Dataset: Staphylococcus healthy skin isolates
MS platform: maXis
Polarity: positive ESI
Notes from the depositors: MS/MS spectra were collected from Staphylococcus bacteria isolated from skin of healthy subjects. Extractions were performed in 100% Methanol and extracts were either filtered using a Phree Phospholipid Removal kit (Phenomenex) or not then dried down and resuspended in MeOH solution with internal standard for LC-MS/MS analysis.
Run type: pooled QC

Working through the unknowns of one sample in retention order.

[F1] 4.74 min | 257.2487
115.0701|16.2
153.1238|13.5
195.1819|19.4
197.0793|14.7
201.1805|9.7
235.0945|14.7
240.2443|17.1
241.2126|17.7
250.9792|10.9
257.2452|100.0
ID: Tentative composition C16H33O2+. A better scan would help confirm this.

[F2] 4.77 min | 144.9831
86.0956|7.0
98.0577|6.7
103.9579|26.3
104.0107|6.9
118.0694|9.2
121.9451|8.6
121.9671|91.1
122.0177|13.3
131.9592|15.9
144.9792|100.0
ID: Likely inorganic or metal-containing ion. (p = 0.80)

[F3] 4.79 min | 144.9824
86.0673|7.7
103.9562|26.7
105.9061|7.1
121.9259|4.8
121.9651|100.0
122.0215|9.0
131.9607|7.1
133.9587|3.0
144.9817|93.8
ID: Likely inorganic or metal-containing ion. A better scan would help confirm this. (p = 0.78)

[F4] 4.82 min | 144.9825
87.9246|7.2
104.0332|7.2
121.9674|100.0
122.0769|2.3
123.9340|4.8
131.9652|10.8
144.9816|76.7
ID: Tentative composition C5H2N2NaS+. A better scan would help confirm this. Some main peaks are unassigned, so the spectrum may be mixed.

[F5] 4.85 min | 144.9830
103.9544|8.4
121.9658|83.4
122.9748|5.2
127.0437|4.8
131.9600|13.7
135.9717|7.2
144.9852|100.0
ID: Reads as chromium adduct ion (CrC2H7NO3+). (p = 0.86)

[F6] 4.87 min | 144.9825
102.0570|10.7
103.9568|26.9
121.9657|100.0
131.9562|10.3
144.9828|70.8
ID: Tentative composition C5H2N2NaS+. A better scan would help confirm this. Some main peaks are unassigned, so the spectrum may be mixed.

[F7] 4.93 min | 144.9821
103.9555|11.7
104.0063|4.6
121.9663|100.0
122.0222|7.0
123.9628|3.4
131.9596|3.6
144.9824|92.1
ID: Reads as chromium adduct ion (CrC2H7NO3+). (p = 0.86)

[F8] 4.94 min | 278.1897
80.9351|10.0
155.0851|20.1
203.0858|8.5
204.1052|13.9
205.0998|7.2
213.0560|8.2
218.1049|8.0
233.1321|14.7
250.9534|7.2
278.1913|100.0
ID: Tentative composition C20H24N+.

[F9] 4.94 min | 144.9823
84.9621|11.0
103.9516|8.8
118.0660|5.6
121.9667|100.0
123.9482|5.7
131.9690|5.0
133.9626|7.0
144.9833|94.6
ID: Tentative composition C5H2N2NaS+. A better scan would help confirm this. Some main peaks are unassigned, so the spectrum may be mixed.

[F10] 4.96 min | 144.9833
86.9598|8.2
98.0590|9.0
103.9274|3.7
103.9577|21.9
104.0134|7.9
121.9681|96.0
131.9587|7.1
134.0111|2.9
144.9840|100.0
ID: Tentative composition C5H2N2NaS+. A better scan would help confirm this. Some main peaks are unassigned, so the spectrum may be mixed.

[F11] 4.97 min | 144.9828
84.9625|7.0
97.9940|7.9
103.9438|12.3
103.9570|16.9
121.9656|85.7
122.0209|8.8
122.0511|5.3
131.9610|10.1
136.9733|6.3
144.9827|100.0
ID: Likely inorganic or metal-containing ion. (p = 0.80)

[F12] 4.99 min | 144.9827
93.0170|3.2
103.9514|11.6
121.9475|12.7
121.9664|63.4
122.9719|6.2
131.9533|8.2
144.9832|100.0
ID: Tentative composition C5H2N2NaS+. A better scan would help confirm this.

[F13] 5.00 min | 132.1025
86.0959|45.3 (C5H12N+ (loss of CH2O2))
103.9550|7.8
104.0114|13.1
121.9625|17.2
132.1013|100.0 (C6H14NO2+ precursor)
ID: Likely formula C6H13NO2 ([M+H]+, ion C6H14NO2+). Class: Carboxylic acids and derivatives. (p = 0.89).
Possible structures for C6H13NO2 [M+H]+ (probability): 30% Isoleucine, CCC(C)C(N)C(=O)O; 5% Leucine, CC(C)CC(N)C(=O)O; 65% none of these

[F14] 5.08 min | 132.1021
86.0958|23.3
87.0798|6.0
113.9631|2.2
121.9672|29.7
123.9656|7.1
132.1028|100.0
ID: Likely formula C6H13NO2 ([M+H]+, ion C6H14NO2+).

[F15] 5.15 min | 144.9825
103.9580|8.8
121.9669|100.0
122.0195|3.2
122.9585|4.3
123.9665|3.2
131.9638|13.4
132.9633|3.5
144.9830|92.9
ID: Reads as chromium adduct ion (CrC2H7NO3+). (p = 0.86)

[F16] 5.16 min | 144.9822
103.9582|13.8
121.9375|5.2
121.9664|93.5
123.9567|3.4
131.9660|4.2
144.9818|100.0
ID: Tentative composition C5H2N2NaS+. A better scan would help confirm this. Some main peaks are unassigned, so the spectrum may be mixed.

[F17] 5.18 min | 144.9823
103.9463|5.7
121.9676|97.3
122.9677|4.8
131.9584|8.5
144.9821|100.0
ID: Tentative composition C5H2N2NaS+. A better scan would help confirm this.

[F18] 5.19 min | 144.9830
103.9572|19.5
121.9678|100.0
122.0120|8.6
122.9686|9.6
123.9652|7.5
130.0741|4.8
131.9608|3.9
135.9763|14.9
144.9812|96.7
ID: Tentative composition C5H2N2NaS+. The call may need more than this one scan. Some main peaks are unassigned, so the spectrum may be mixed.

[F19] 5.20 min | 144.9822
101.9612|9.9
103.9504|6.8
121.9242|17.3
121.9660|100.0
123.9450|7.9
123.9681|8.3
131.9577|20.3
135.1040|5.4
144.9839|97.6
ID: Reads as iron adduct ion (FeC3H7NO2+). A better scan would help confirm this. (p = 0.93)

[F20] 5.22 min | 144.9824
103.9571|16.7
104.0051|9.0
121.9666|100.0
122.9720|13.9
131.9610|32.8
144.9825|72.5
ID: Reads as iron adduct ion (FeC3H7NO2+). A better scan would help confirm this. (p = 0.93)

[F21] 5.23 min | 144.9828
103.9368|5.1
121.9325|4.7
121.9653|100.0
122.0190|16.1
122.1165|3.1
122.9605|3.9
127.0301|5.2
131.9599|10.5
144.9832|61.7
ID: Reads as iron adduct ion (FeC3H7NO2+). A better scan would help confirm this. (p = 0.93)

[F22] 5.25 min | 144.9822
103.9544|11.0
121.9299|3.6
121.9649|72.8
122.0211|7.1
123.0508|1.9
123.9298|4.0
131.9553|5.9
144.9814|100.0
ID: Likely inorganic or metal-containing ion. (p = 0.80)

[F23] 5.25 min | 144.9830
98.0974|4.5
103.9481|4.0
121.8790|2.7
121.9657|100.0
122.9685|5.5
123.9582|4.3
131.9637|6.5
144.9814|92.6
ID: Reads as iron adduct ion (FeC3H7NO2+). A better scan would help confirm this. (p = 0.93)

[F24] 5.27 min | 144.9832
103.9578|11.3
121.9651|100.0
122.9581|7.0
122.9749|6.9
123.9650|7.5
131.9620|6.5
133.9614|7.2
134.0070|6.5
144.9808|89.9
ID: Reads as iron adduct ion (FeC3H7NO2+). A better scan would help confirm this. (p = 0.92)

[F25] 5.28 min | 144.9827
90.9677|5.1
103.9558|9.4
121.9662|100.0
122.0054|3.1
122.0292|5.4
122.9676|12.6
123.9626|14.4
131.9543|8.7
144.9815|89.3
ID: Likely inorganic or metal-containing ion. A better scan would help confirm this. (p = 0.68)

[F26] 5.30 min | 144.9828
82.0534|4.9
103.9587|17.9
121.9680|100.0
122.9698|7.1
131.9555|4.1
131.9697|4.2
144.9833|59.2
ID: Reads as iron adduct ion (FeC3H7NO2+). A better scan would help confirm this. (p = 0.93)

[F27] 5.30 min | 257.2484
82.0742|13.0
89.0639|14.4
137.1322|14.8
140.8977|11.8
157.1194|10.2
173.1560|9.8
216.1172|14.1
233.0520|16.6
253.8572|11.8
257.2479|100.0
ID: Tentative composition C16H33O2+. A better scan would help confirm this.

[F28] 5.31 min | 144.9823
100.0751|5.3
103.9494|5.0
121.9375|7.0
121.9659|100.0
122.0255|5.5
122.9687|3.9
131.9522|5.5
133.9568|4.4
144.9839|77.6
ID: Reads as chromium adduct ion (CrC2H7NO3+). A better scan would help confirm this. (p = 0.82)

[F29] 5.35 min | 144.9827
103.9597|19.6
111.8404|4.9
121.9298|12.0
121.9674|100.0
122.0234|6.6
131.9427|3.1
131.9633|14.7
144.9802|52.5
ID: Reads as iron adduct ion (FeC3H7NO2+). A better scan would help confirm this. (p = 0.93)

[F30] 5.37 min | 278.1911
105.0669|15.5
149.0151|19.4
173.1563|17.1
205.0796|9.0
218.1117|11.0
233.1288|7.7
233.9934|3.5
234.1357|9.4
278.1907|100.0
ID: Tentative composition C20H24N+. A better scan would help confirm this.

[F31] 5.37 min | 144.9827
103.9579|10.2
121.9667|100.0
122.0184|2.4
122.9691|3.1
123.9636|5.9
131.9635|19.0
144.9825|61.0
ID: Reads as iron adduct ion (FeC3H7NO2+). A better scan would help confirm this. (p = 0.92)

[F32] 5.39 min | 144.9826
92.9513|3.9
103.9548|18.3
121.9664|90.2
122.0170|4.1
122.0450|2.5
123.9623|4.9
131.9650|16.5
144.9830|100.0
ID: Likely inorganic or metal-containing ion. A better scan would help confirm this. (p = 0.68)

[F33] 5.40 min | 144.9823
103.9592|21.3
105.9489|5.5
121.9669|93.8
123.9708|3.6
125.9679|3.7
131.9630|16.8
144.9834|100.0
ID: Reads as iron adduct ion (FeC3H7NO2+). A better scan would help confirm this. (p = 0.91)

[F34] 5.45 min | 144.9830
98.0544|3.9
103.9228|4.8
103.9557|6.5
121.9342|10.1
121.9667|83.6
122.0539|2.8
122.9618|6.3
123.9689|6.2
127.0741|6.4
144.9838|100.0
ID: Tentative composition C5H2N2NaS+. The call may need more than this one scan.
